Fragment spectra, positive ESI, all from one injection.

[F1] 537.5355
281.296 (12, C18H37N2+), 282.279 (100, C18H36NO+), 283.282 (19), 299.305 (13, C18H39N2O+)
What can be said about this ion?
[M+H]+ of C34H68N2O2; a weak lead is N-[2-(hexadecanoylamino)ethyl]hexadecanamide, CCCCCCCCCCCCCCCC(=O)NCCNC(=O)CCCCCCCCCCCCCCC or something close to it. Class: Fatty Acyls. (p = 0.68). Retention 10.5 min.
Candidates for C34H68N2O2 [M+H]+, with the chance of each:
  N-[2-(hexadecanoylamino)ethyl]hexadecanamide, CCCCCCCCCCCCCCCC(=O)NCCNC(=O)CCCCCCCCCCCCCCC 0.68
  something else 0.32

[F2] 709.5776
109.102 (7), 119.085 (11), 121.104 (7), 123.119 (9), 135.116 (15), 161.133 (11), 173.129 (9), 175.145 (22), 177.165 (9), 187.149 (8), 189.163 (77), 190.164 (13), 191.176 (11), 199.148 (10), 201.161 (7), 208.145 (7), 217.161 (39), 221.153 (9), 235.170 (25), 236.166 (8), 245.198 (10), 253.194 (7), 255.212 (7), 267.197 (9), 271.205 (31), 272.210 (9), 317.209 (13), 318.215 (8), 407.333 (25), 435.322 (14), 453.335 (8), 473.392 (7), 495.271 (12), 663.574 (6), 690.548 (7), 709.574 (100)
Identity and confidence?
Likely formula C46H76O5 ([M+H]+, ion C46H77O5+). Retention 10.5 min.

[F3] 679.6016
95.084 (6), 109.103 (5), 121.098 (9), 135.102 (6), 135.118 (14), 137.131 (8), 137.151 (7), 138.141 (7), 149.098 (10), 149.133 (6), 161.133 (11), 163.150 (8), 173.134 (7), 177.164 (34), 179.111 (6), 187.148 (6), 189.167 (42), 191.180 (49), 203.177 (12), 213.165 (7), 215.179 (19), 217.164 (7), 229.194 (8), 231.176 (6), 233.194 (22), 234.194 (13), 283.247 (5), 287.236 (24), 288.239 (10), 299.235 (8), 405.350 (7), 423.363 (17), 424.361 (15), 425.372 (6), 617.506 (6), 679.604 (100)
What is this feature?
Ion formula probably C46H79O3+. Retention 10.6 min.

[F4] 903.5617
515.229 (4, C29H31N4O5+), 533.228 (5, C30H33N2O7+), 547.245 (5, C31H35N2O7+), 547.283 (5, C37H39O4+), 563.228 (68, C33H31N4O5+), 564.234 (41, C33H32N4O5+•), 565.241 (17, C33H33N4O5+), 566.243 (5), 575.260 (7), 591.268 (11), 592.259 (5), 593.249 (24, C35H35N3O6+•), 594.249 (6, C36H36NO7+), 594.294 (5, C36H40N3O5+), 607.250 (59), 608.261 (22, C37H38NO7+), 609.260 (12, C36H37N2O7+), 610.265 (5), 622.242 (39, C35H34N4O7+•), 623.249 (100, C35H35N4O7+), 624.255 (58, C35H36N4O7+•), 625.258 (48), 626.271 (23, C35H38N4O7+•), 627.261 (6), 661.296 (10), 661.345 (6), 675.320 (5, C40H43N4O6+), 676.307 (5), 872.529 (6), 885.564 (9), 886.561 (6), 887.561 (5), 899.528 (4), 900.537 (5), 901.547 (37), 903.564 (41, C55H75N4O7+ (precursor))
Annotation?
Likely formula C55H74N4O7 ([M+H]+, ion C55H75N4O7+). (p = 0.82). Retention 10.5 min.
Candidates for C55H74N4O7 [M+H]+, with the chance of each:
  CCC1=C(C)C2=NC1=CC1=C(C)C3=C(O)C(O)(C(=O)OC)C(=C4NC(=CC5=NC(=C2)C(C(C)=O)=C5C)C(C)C4CCC(=O)OCC=C(C)CCCC(C)CCCC(C)CCCC(C)C)C3=N1 0.07
  C=Cc1c(C)c2cc3nc(c4c5nc(cc6[nH]c(cc1[nH]2)c(C)c6CC)C(C)=C5C(=O)OC4(O)C(=O)OC)C(CCC(=O)OCC=C(C)CCCC(C)CCCC(C)CCCC(C)C)C3C 0.06
  something else 0.87

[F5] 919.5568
448.222 (12, C26H30N3O4+), 477.261 (51), 480.250 (14, C27H34N3O5+), 491.246 (19), 492.242 (11, C35H30N3+), 503.242 (27), 506.268 (23, C34H36NO3+), 507.270 (12), 518.231 (24, C34H32NO4+), 519.275 (10), 520.247 (11, C34H34NO4+), 535.234 (27), 535.271 (16), 536.238 (21, C29H34N3O7+), 537.246 (20), 563.263 (27), 564.268 (14, C31H38N3O7+), 565.247 (15, C35H35NO6+•), 578.287 (47), 579.278 (36), 580.263 (21, C31H38N3O8+), 591.257 (14), 592.263 (10, C32H38N3O8+), 604.272 (18), 607.258 (17, C37H37NO7+•), 608.265 (11, C37H38NO7+), 622.282 (27, C38H40NO7+), 623.274 (22, C37H39N2O7+), 639.277 (58, C36H39N4O7+), 640.290 (15, C38H42NO8+), 641.287 (22, C37H41N2O8+), 901.541 (29), 902.547 (29), 903.546 (18), 917.584 (18), 919.558 (100, C55H75N4O8+ (precursor))
Best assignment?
Ion formula probably C55H75N4O8+. Another ion of the same compound would help confirm this. (p = 0.51). Retention 10.6 min.

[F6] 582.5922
281.294 (18, C18H37N2+), 282.279 (100, C18H36NO+), 283.283 (20), 299.305 (34, C18H39N2O+), 300.308 (7), 537.538 (5)
What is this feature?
Likely N-[2-(hexadecanoylamino)ethyl]octadecanamide, CCCCCCCCCCCCCCCCCC(=O)NCCNC(=O)CCCCCCCCCCCCCCC or a close isomer (C36H72N2O2, [M+NH4]+). (p = 0.71). Retention 10.5 min.
Candidates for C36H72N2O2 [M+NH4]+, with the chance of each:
  N-[2-(hexadecanoylamino)ethyl]octadecanamide, CCCCCCCCCCCCCCCCCC(=O)NCCNC(=O)CCCCCCCCCCCCCCC 0.71
  something else 0.29

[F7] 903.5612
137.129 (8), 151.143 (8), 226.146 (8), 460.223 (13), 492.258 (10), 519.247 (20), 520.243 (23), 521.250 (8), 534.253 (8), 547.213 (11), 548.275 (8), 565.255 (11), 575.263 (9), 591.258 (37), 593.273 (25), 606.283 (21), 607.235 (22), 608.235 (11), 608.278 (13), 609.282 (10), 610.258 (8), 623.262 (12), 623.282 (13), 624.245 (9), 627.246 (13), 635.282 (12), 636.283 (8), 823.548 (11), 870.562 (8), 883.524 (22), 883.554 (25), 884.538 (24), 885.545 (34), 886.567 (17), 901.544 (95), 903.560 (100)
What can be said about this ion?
Ion formula probably C55H75N4O7+. A better scan would help confirm this. Retention 10.6 min.

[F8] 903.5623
460.226 (20, C32H30NO2+), 492.252 (17, C33H34NO3+), 493.249 (11, C32H33N2O3+), 519.239 (25), 520.247 (63, C34H34NO4+), 521.241 (24), 531.237 (11), 532.247 (13, C35H34NO4+), 533.209 (12, C33H29N2O5+), 545.252 (11), 547.234 (15, C33H31N4O4+), 548.279 (22, C36H38NO4+), 563.228 (27, C33H31N4O5+), 565.248 (21, C35H35NO6+•), 575.268 (22, C37H37NO5+•), 591.264 (50), 592.267 (33, C37H38NO6+), 593.240 (42, C34H33N4O6+), 594.238 (13, C35H34N2O7+•), 606.284 (82, C38H40NO6+), 607.267 (52, C38H39O7+), 608.264 (30, C37H38NO7+), 609.284 (12, C38H41O7+), 623.276 (19, C37H39N2O7+), 624.262 (34), 625.270 (31), 626.275 (20, C35H38N4O7+•), 635.280 (11), 674.304 (15), 675.315 (72, C40H43N4O6+), 676.309 (20), 704.352 (15), 885.564 (30), 886.567 (22), 901.569 (19), 903.561 (100, C55H75N4O7+ (precursor))
Which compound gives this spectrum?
Ion formula probably C55H75N4O7+. (p = 0.58). Retention 10.5 min.
Candidates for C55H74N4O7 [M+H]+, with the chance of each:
  C=Cc1c(C)c2cc3nc(c4c5nc(cc6[nH]c(cc1[nH]2)c(C)c6CC)C(C)=C5C(=O)OC4(O)C(=O)OC)C(CCC(=O)OCC=C(C)CCCC(C)CCCC(C)CCCC(C)C)C3C 0.14
  something else 0.86

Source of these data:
Source: Atta texana
MS platform: maXis
Extract: dichloromethane-methanol (2:1)
Method: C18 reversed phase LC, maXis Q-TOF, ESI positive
Setting: fungus garden layer D
Material: fungus garden
Study: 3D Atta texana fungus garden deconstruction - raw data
Keywords: Atta texana, Fungus-growing Atta texana
